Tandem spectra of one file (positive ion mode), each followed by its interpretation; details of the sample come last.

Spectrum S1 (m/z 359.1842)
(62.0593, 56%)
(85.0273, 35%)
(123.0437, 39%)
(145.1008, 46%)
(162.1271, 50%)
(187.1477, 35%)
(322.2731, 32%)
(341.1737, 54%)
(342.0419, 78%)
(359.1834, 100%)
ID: Ion formula probably C21H27O5+. (p = 0.87). Retention time: 302 s.
Peaks:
- m/z 85.0273 C4H5O2+
- m/z 123.0437 C7H7O2+
- m/z 145.1008 C11H13+
- m/z 187.1477 C14H19+
- m/z 341.1737 C21H25O4+ (loss of H2O)
- m/z 359.1834 C21H27O5+ (precursor)

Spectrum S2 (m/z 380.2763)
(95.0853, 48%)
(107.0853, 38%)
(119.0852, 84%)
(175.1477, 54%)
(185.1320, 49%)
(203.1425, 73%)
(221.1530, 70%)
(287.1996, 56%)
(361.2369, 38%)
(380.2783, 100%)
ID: Ion formula probably C20H39NNaO4+. Another ion of the same compound would help confirm this. (p = 0.55). Retention time: 304 s.
Peaks:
- m/z 95.0853 C7H11+
- m/z 107.0853 C8H11+
- m/z 119.0852 C9H11+
- m/z 175.1477 C13H19+
- m/z 185.1320 C14H17+
- m/z 203.1425 C14H19O+
- m/z 380.2783 C20H39NNaO4+ (precursor)

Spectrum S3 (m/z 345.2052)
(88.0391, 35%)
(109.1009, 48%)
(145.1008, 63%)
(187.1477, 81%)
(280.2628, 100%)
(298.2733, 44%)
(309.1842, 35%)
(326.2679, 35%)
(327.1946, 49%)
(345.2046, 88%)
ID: The ion is C21H29O4+. (p = 1.00). Retention time: 305 s.
Peaks:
- m/z 109.1009 C8H13+
- m/z 145.1008 C11H13+
- m/z 187.1477 C14H19+
- m/z 309.1842 C21H25O2+ (loss of 2 H2O)
- m/z 327.1946 C21H27O3+ (loss of H2O)
- m/z 345.2046 C21H29O4+ (precursor)

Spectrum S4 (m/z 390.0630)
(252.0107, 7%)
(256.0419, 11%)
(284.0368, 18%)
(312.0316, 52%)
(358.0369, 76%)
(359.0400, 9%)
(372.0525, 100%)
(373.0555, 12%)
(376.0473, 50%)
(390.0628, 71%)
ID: Likely formula C18H15NO7S ([M+H]+, ion C18H16NO7S+). (p = 0.81). Retention time: 304 s.
Peaks:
- m/z 256.0419 C14H10NO2S+
- m/z 284.0368 C15H10NO3S+
- m/z 312.0316 C16H10NO4S+ (loss of C2H6O3)
- m/z 358.0369 C17H12NO6S+ (loss of CH4O)
- m/z 372.0525 C18H14NO6S+ (loss of H2O)
- m/z 376.0473 C17H14NO7S+ (loss of CH2)
- m/z 390.0628 C18H16NO7S+ (precursor)

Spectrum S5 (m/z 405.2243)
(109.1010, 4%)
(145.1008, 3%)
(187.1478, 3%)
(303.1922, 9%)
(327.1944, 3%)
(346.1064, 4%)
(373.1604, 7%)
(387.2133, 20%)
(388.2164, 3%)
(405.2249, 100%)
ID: Ion formula probably C21H34NaO6+. (p = 0.83). Retention time: 303 s.
Peaks:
- m/z 109.1010 C8H13+
- m/z 145.1008 C11H13+
- m/z 187.1478 C14H19+
- m/z 303.1922 C17H28NaO3+
- m/z 327.1944 C21H27O3+ (loss of H7NaO3)
- m/z 387.2133 C21H32NaO5+ (loss of H2O)
- m/z 405.2249 C21H34NaO6+ (precursor)

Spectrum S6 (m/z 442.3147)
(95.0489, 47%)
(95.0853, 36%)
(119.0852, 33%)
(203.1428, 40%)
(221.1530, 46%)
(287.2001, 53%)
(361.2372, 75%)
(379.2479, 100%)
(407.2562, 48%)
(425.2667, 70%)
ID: The ion is C24H44NO6+. A better scan would help confirm this. (p = 0.92). Retention time: 304 s.
Peaks:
- m/z 95.0489 C6H7O+
- m/z 95.0853 C7H11+
- m/z 119.0852 C9H11+
- m/z 203.1428 C14H19O+
- m/z 221.1530 C14H21O2+
- m/z 361.2372 C22H33O4+ (loss of C2H11NO2)
- m/z 379.2479 C22H35O5+ (loss of C2H9NO)

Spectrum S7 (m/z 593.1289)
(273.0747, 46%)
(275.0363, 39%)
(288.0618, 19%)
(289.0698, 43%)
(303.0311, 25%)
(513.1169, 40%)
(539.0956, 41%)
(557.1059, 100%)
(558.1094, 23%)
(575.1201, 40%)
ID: Likely formula C30H24O13 ([M+H]+, ion C30H25O13+). (p = 0.85). Retention time: 305 s.
Peaks:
- m/z 273.0747 C15H13O5+
- m/z 288.0618 C15H12O6+•
- m/z 289.0698 C15H13O6+
- m/z 513.1169 C29H21O9+ (loss of CH4O4)
- m/z 539.0956 C30H19O10+ (loss of 3 H2O)
- m/z 557.1059 C30H21O11+ (loss of 2 H2O)

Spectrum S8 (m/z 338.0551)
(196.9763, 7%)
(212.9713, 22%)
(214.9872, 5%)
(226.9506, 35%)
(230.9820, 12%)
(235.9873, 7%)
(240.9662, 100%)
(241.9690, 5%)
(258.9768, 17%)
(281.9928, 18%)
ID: Reads as inorganic or metal-containing ion. (p = 0.80). Retention time: 303 s.

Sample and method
Source: Alternaria
MS platform: Q Exactive
Study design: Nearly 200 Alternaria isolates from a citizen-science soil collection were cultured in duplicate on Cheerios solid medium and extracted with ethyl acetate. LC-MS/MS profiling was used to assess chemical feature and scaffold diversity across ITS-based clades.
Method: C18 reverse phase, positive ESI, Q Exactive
Time: 3 weeks
Material: fungal culture extract
Extract: ethyl acetate
Title: Chemical and Genetic Fungal Diversity
